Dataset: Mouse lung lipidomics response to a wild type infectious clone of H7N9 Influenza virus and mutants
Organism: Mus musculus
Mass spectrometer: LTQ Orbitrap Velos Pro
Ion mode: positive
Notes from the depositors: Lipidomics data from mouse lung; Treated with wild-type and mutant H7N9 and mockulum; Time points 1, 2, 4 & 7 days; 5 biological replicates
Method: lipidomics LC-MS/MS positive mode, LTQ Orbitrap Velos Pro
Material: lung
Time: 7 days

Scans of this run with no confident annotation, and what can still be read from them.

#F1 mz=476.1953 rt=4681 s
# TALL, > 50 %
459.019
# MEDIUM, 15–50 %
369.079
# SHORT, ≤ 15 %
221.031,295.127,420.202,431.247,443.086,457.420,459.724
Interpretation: Reads as siloxane background ion. This scan alone may not settle the call.

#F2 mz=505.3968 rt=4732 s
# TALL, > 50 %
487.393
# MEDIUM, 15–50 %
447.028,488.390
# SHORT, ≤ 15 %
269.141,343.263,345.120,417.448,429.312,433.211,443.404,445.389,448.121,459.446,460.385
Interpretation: Ion formula probably C30H53N2O4+.

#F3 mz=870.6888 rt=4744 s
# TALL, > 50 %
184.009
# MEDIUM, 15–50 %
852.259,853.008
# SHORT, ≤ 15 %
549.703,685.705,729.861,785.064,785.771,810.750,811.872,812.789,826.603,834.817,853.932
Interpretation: Ion formula probably C50H97NO8P+.

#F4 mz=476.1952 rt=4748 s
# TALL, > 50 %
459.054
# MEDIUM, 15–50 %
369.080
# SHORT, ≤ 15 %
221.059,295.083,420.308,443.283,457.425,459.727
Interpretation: Reads as siloxane background ion. This scan alone may not settle the call.

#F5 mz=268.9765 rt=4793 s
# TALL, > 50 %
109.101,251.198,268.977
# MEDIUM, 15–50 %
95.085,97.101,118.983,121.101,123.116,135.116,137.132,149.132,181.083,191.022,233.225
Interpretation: Unassigned.

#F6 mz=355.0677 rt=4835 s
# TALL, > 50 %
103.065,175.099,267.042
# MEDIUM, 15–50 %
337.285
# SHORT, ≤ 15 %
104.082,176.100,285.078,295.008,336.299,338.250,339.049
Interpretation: Reads as siloxane background ion. This scan alone may not settle the call.

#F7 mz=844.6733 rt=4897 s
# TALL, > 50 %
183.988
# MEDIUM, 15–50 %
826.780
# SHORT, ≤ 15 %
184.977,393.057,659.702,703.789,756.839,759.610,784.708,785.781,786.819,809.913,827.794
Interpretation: Ion formula probably C48H95NO8P+.

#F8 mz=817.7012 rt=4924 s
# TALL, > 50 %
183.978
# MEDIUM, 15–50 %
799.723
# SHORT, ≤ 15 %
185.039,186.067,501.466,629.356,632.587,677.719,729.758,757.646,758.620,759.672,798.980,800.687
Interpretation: Ion formula probably C47H96N2O6P+. What was isolated is the M+2 isotope of that ion.

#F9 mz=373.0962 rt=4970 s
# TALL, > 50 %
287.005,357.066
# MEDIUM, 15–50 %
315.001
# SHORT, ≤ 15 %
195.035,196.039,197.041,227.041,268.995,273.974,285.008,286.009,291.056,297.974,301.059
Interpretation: Candidate ion formulas, none certain: C13H17N4O9+, score 0.09.

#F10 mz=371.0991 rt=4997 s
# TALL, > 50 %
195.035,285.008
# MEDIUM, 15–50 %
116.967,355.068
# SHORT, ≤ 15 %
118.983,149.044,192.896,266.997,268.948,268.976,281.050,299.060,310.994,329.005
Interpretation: Reads as siloxane background ion.

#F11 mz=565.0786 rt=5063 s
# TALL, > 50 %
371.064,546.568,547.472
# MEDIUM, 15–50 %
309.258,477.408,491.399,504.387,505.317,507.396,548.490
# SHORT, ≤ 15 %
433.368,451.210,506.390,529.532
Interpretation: [M+H]+ of C16H26N2O16P2; a weak lead is dTDP-D-glucose, Cc1cn(C2CC(O)C(COP(=O)(O)OP(=O)(O)OC3OC(CO)C(O)C(O)C3O)O2)c(=O)[nH]c1=O or something close to it.

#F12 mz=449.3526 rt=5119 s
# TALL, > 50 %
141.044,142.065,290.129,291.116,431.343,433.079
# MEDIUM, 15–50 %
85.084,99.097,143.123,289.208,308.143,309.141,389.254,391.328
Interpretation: Mass differences fit H2O to 431.343. Fragments with one fitting formula: 142.065 C10H8N+, 141.044 C9H5N2+.

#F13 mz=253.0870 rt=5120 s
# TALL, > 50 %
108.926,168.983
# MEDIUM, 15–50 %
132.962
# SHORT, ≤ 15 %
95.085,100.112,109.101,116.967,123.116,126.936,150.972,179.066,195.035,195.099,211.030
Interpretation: Fragments with one fitting formula: 109.101 C8H13+, 95.085 C7H11+.

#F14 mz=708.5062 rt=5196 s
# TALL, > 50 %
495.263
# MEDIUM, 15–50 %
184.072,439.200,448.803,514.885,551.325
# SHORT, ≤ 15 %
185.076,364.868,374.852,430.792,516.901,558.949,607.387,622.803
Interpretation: Candidate ion formulas, none certain: C44H71NO4P+, score 0.14.

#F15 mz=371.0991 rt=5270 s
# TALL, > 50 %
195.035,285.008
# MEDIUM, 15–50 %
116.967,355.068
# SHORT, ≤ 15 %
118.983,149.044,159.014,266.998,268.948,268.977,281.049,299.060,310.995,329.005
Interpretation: Reads as siloxane background ion.

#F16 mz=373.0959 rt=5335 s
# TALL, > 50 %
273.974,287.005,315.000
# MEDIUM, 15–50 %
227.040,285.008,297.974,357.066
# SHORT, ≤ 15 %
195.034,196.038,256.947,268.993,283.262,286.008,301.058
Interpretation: Mass differences fit C6H10O4 to 227.040.

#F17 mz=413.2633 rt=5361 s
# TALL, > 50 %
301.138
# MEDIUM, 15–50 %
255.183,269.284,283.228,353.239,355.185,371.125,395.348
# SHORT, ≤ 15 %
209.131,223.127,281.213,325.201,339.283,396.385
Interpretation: Ion formula probably C24H38NaO4+.

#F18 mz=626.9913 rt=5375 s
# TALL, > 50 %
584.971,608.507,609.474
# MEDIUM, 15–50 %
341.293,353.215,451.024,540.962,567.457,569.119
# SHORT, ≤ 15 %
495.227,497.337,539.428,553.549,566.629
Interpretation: Reads as inorganic or metal-containing ion. This scan alone may not settle the call.

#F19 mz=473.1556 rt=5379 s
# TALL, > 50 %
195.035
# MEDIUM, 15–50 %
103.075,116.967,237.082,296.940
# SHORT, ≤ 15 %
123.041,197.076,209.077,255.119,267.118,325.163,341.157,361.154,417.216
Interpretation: Fragments with one fitting formula: 103.075 C5H11O2+.

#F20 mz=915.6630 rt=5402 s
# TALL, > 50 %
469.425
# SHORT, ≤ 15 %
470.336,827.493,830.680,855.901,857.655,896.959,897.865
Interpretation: Ion formula probably C56H92NaO8+.
Peak formulas, by exact mass: 469.425 C29H57O4+
